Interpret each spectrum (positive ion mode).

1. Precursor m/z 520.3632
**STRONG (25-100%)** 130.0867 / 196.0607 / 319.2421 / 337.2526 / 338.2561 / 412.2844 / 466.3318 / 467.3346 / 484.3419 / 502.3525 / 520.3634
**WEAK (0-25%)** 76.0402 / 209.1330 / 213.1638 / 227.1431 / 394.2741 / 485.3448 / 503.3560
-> Best ion formula, uncertain: C30H50NO6+. This ion alone may not settle the call. Retention 484 s.
Peak formulas, by exact mass: m/z 520.3634 C30H50NO6+ (precursor); m/z 502.3525 C30H48NO5+ loss of H2O; m/z 484.3419 C30H46NO4+ loss of 2 H2O; m/z 466.3318 C30H44NO3+ loss of 3 H2O; m/z 412.2844 C23H40O6+•; m/z 394.2741 C23H38O5+•; m/z 227.1431 C16H19O+; m/z 213.1638 C16H21+; m/z 209.1330 C16H17+; m/z 196.0607 C9H10NO4+; m/z 130.0867 C6H12NO2+; m/z 76.0402 C2H6NO2+

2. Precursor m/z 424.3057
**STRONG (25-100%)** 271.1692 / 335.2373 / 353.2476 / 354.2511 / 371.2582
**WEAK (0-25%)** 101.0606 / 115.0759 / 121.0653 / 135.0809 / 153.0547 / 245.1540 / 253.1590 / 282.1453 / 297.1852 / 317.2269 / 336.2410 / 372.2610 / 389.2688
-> Tentatively 7-Ketodeoxycholic acid, CC(CCC(=O)O)C1CCC2C3C(=O)CC4CC(O)CCC4(C)C3CC(O)C12C (C24H38O5, [M+NH4]+). Likely class: Steroids and steroid derivatives. Retention 484 s.
Peak formulas, by exact mass: m/z 389.2688 C24H37O4+ loss of H2O + NH3; m/z 371.2582 C24H35O3+ loss of 2 H2O + NH3; m/z 353.2476 C24H33O2+ loss of H9NO3; m/z 335.2373 C24H31O+ loss of H11NO4; m/z 153.0547 C8H9O3+; m/z 135.0809 C9H11O+; m/z 121.0653 C8H9O+; m/z 115.0759 C6H11O2+; m/z 101.0606 C5H9O2+
Structure candidates for C24H38O5 [M+NH4]+, most likely first: 7-Ketodeoxycholic acid, CC(CCC(=O)O)C1CCC2C3C(=O)CC4CC(O)CCC4(C)C3CC(O)C12C: 0.64; not listed: 0.36

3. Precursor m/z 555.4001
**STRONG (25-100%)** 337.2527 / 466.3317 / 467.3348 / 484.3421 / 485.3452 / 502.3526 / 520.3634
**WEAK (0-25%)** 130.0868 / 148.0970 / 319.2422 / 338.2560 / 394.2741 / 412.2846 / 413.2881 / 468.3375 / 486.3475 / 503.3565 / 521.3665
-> C30H55N2O7+; most likely C30H51NO7 as [M+NH4]+. No structure assigned. Likely class: Steroids and steroid derivatives. Retention 484 s.
Peak formulas, by exact mass: m/z 520.3634 C30H50NO6+ loss of H2O + NH3; m/z 502.3526 C30H48NO5+ loss of 2 H2O + NH3; m/z 484.3421 C30H46NO4+ loss of H9NO3; m/z 466.3317 C30H44NO3+ loss of H11NO4; m/z 412.2846 C23H40O6+•; m/z 148.0970 C6H14NO3+; m/z 130.0868 C6H12NO2+

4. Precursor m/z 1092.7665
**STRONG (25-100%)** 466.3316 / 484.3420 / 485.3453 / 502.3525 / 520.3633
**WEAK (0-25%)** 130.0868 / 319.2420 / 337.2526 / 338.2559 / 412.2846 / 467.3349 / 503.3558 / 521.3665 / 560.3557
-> C60H106N3O14+; most likely C30H51NO7 as [2M+NH4]+. No structure assigned. This ion alone may not settle the call. Retention 485 s.
Peak formulas, by exact mass: m/z 466.3316 C30H44NO3+; m/z 412.2846 C26H38NO3+; m/z 319.2420 C24H31+; m/z 130.0868 C6H12NO2+

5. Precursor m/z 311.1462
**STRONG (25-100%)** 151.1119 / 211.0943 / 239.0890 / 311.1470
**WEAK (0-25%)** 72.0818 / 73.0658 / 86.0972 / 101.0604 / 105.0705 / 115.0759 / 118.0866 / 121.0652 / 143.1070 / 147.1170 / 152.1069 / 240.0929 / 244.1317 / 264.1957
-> By mass alone: 147.1170 C11H15+, 143.1070 C8H15O2+, 121.0652 C8H9O+, 118.0866 C5H12NO2+, 115.0759 C6H11O2+, 105.0705 C8H9+, 101.0604 C5H9O2+, 86.0972 C5H12N+, 73.0658 C4H9O+, 72.0818 C4H10N+. Retention 485 s.

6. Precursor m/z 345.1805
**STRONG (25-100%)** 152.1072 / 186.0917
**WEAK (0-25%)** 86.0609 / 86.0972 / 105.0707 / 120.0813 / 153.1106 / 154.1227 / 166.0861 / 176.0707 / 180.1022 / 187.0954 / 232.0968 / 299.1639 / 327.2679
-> C19H25N2O4+; most likely C19H24N2O4 as [M+H]+. No structure assigned. Retention 485 s.
Peak formulas, by exact mass: m/z 232.0968 C13H14NO3+; m/z 186.0917 C12H12NO+; m/z 180.1022 C10H14NO2+; m/z 176.0707 C10H10NO2+; m/z 166.0861 C9H12NO2+; m/z 154.1227 C9H16NO+; m/z 152.1072 C9H14NO+; m/z 120.0813 C8H10N+; m/z 105.0707 C8H9+; m/z 86.0972 C5H12N+; m/z 86.0609 C4H8NO+

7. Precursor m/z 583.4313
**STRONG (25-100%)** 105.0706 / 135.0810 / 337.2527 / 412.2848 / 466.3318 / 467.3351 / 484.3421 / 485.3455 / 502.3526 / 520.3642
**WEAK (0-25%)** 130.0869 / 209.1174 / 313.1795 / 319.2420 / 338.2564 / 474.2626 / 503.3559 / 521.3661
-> By mass alone: 135.0810 C9H11O+, 130.0869 C6H12NO2+, 105.0706 C8H9+. Retention 485 s.

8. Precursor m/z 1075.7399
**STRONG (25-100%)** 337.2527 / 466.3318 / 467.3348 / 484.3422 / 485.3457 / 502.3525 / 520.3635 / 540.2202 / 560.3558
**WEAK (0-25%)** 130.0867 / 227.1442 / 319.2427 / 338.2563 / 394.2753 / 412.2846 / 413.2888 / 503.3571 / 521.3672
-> Best ion formula, uncertain: C60H103N2O14+. This ion alone may not settle the call. Retention 486 s.
Peak formulas, by exact mass: m/z 502.3525 C30H48NO5+; m/z 484.3422 C30H46NO4+; m/z 466.3318 C30H44NO3+; m/z 412.2846 C26H38NO3+; m/z 394.2753 C26H36NO2+; m/z 337.2527 C24H33O+; m/z 319.2427 C24H31+; m/z 227.1442 C16H19O+; m/z 130.0867 C6H12NO2+

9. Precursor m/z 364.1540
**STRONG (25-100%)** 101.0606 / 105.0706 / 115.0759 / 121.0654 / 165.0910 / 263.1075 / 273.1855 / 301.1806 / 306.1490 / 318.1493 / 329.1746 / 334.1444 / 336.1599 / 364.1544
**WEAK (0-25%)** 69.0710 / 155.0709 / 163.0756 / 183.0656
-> Best ion formula, uncertain: C22H22NO4+. A better scan would help confirm this. Retention 486 s.
Peak formulas, by exact mass: m/z 364.1544 C22H22NO4+ (precursor); m/z 336.1599 C21H22NO3+ loss of CO; m/z 334.1444 C21H20NO3+ loss of CH2O; m/z 318.1493 C21H20NO2+ loss of CH2O2; m/z 306.1490 C20H20NO2+ loss of C2H2O2; m/z 263.1075 C18H15O2+; m/z 183.0656 C9H11O4+; m/z 165.0910 C10H13O2+; m/z 163.0756 C10H11O2+; m/z 155.0709 C8H11O3+; m/z 121.0654 C8H9O+; m/z 115.0759 C6H11O2+; m/z 105.0706 C8H9+; m/z 101.0606 C5H9O2+; m/z 69.0710 C5H9+

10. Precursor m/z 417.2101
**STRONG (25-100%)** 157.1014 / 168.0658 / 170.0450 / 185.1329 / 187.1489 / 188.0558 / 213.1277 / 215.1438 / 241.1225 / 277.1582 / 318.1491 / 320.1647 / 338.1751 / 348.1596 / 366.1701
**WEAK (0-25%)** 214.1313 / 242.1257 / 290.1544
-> Reads as calcium adduct ion (CaC18H37N2O4S+). Retention 487 s.

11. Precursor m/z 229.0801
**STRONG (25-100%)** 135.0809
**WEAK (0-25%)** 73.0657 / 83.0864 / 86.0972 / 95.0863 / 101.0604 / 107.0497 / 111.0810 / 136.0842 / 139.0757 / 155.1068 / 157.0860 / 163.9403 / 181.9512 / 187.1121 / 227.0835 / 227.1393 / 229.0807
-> Unassigned. Retention 488 s.

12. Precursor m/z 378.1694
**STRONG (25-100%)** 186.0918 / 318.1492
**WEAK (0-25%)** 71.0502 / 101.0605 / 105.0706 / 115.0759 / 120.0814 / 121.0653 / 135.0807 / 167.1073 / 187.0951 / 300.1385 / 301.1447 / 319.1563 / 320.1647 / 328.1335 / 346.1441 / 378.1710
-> Best ion formula, uncertain: C23H24NO4+. This ion alone may not settle the call. Retention 488 s.
Peak formulas, by exact mass: m/z 378.1710 C23H24NO4+ (precursor); m/z 346.1441 C22H20NO3+ loss of CH4O; m/z 328.1335 C22H18NO2+ loss of CH6O2; m/z 320.1647 C21H22NO2+ loss of C2H2O2; m/z 318.1492 C21H20NO2+ loss of C2H4O2; m/z 300.1385 C21H18NO+ loss of C2H6O3; m/z 186.0918 C12H12NO+; m/z 167.1073 C10H15O2+; m/z 135.0807 C9H11O+; m/z 121.0653 C8H9O+; m/z 120.0814 C8H10N+; m/z 115.0759 C6H11O2+; m/z 105.0706 C8H9+; m/z 101.0605 C5H9O2+; m/z 71.0502 C4H7O+

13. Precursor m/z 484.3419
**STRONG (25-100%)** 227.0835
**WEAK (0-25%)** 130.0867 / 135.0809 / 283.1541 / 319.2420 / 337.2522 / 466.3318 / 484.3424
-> Tentative formulas, best first: C23H51NO7P+, score 0.42. Neutral losses: H2O to 466.3318. By mass alone: 135.0809 C9H11O+, 130.0867 C6H12NO2+. Retention 488 s.

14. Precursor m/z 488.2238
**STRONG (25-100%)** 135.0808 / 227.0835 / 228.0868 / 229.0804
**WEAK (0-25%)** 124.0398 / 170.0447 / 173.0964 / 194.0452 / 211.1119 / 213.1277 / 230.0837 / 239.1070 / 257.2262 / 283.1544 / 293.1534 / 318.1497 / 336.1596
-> By mass alone: 135.0808 C9H11O+, 124.0398 C6H6NO2+. Retention 488 s.

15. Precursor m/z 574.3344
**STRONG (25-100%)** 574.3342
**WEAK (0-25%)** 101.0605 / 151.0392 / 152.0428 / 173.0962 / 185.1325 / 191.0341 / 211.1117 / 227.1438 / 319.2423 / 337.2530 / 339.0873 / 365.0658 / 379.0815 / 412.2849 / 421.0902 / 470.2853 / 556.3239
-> C30H49NNaO8+; most likely C30H49NO8 as [M+Na]+. No structure assigned. This ion alone may not settle the call. Retention 489 s.
Peak formulas, by exact mass: m/z 574.3342 C30H49NNaO8+ (precursor); m/z 556.3239 C30H47NNaO7+ loss of H2O; m/z 337.2530 C24H33O+; m/z 227.1438 C16H19O+; m/z 211.1117 C15H15O+; m/z 191.0341 C10H7O4+; m/z 185.1325 C14H17+; m/z 173.0962 C12H13O+; m/z 151.0392 C8H7O3+; m/z 101.0605 C5H9O2+

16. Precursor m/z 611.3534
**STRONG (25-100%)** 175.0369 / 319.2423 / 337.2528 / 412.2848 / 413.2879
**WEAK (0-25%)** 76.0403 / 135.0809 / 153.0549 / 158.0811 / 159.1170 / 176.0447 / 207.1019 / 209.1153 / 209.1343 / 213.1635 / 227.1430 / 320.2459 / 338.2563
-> By mass alone: 159.1170 C12H15+, 135.0809 C9H11O+, 76.0403 C2H6NO2+. Retention 489 s.

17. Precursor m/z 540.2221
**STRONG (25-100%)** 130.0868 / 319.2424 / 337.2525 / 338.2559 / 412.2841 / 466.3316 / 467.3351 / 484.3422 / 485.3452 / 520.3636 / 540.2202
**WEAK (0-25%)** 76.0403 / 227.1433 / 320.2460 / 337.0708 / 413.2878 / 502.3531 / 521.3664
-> By mass alone: 130.0868 C6H12NO2+, 76.0403 C2H6NO2+. Retention 489 s.

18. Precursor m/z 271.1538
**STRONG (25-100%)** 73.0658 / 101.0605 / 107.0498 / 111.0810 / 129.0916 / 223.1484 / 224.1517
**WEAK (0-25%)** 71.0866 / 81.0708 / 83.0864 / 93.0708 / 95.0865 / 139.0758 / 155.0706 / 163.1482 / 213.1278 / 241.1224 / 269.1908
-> Best ion formula, uncertain: C14H23O5+. Retention 490 s.
Peak formulas, by exact mass: m/z 163.1482 C12H19+; m/z 155.0706 C8H11O3+; m/z 139.0758 C8H11O2+; m/z 129.0916 C7H13O2+; m/z 111.0810 C7H11O+; m/z 107.0498 C7H7O+; m/z 101.0605 C5H9O2+; m/z 95.0865 C7H11+; m/z 93.0708 C7H9+; m/z 83.0864 C6H11+; m/z 81.0708 C6H9+; m/z 73.0658 C4H9O+; m/z 71.0866 C5H11+

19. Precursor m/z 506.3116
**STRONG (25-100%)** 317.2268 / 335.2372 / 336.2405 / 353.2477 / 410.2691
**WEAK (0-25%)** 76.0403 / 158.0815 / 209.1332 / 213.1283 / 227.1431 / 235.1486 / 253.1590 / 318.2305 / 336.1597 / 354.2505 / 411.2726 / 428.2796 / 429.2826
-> C28H44NO7+; most likely C28H43NO7 as [M+H]+. No structure assigned. Retention 490 s.

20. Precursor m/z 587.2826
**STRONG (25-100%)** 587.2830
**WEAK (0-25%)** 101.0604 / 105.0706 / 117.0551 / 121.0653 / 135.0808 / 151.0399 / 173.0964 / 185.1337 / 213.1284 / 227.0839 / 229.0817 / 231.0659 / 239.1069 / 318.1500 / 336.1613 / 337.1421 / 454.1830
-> C30H44NaO10+; most likely C30H44O10 as [M+Na]+. No structure assigned. This ion alone may not settle the call. Retention 491 s.
Peak formulas, by exact mass: m/z 587.2830 C30H44NaO10+ (precursor); m/z 337.1421 C19H22NaO4+; m/z 239.1069 C16H15O2+; m/z 231.0659 C13H11O4+; m/z 213.1284 C15H17O+; m/z 185.1337 C14H17+; m/z 173.0964 C12H13O+; m/z 151.0399 C8H7O3+; m/z 135.0808 C9H11O+; m/z 121.0653 C8H9O+; m/z 117.0551 C5H9O3+; m/z 105.0706 C8H9+; m/z 101.0604 C5H9O2+

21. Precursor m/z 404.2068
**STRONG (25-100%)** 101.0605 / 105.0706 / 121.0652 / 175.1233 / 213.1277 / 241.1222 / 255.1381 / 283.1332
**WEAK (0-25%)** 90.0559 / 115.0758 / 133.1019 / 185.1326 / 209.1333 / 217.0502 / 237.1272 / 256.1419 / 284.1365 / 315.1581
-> C22H30NO6+; most likely C22H29NO6 as [M+H]+. No structure assigned. Retention 491 s.
Peak formulas, by exact mass: m/z 283.1332 C18H19O3+; m/z 255.1381 C17H19O2+; m/z 241.1222 C16H17O2+; m/z 237.1272 C17H17O+; m/z 217.0502 C12H9O4+; m/z 213.1277 C15H17O+; m/z 209.1333 C16H17+; m/z 185.1326 C14H17+; m/z 133.1019 C10H13+; m/z 121.0652 C8H9O+; m/z 115.0758 C6H11O2+; m/z 105.0706 C8H9+; m/z 101.0605 C5H9O2+; m/z 90.0559 C3H8NO2+

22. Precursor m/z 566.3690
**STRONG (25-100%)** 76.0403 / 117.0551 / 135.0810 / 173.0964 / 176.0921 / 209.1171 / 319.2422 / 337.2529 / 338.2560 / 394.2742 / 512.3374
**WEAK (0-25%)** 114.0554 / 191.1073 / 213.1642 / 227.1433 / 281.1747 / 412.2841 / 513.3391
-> Neutral losses: 3 H2O to 512.3374. By mass alone: 135.0810 C9H11O+, 117.0551 C5H9O3+, 114.0554 C5H8NO2+, 76.0403 C2H6NO2+. Retention 491 s.

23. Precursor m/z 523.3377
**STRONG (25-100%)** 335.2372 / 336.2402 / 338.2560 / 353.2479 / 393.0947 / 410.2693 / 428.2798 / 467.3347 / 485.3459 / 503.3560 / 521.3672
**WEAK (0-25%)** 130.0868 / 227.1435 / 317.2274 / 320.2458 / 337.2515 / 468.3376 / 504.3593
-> C28H47N2O7+; most likely C28H43NO7 as [M+NH4]+. No structure assigned. Retention 491 s.

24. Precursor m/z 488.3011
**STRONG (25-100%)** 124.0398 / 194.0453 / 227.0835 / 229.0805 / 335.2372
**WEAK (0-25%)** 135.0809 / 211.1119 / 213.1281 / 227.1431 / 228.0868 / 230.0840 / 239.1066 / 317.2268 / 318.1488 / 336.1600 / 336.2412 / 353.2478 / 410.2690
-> Best ion formula, uncertain: C28H42NO6+. This ion alone may not settle the call. Retention 492 s.
Peak formulas, by exact mass: m/z 410.2690 C26H36NO3+ loss of C2H6O3; m/z 353.2478 C24H33O2+; m/z 335.2372 C24H31O+; m/z 239.1066 C16H15O2+; m/z 227.1431 C16H19O+; m/z 213.1281 C15H17O+; m/z 211.1119 C15H15O+; m/z 194.0453 C9H8NO4+; m/z 135.0809 C9H11O+; m/z 124.0398 C6H6NO2+

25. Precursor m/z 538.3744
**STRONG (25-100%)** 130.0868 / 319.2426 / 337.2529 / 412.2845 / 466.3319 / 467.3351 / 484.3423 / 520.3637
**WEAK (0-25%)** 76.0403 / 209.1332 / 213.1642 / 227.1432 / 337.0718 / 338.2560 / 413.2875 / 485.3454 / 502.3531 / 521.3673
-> C30H52NO7+; most likely C30H51NO7 as [M+H]+. No structure assigned. Retention 492 s.
Peak formulas, by exact mass: m/z 520.3637 C30H50NO6+ loss of H2O; m/z 502.3531 C30H48NO5+ loss of 2 H2O; m/z 484.3423 C30H46NO4+ loss of 3 H2O; m/z 466.3319 C30H44NO3+ loss of H8O4; m/z 412.2845 C23H40O6+•; m/z 227.1432 C16H19O+; m/z 213.1642 C16H21+; m/z 209.1332 C16H17+; m/z 130.0868 C6H12NO2+; m/z 76.0403 C2H6NO2+

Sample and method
Species: Fusarium fujikuroi
Mass spectrometer: Q Exactive
Study design: Fusarium fujikuroi was grown in high- or low-nitrogen ICI medium, with or without conditioned medium from Ralstonia solanacearum GMI1000 or its ralsolamycin-deficient ΔrmyA mutant. The study asks how the bacterial lipopeptide ralsolamycin changes fungal secondary metabolite production.
Material: culture extract
Medium: low-nitrogen ICI medium (6 mM NH4NO3)
Treatment: unconditioned medium control
Data set: Fusarium
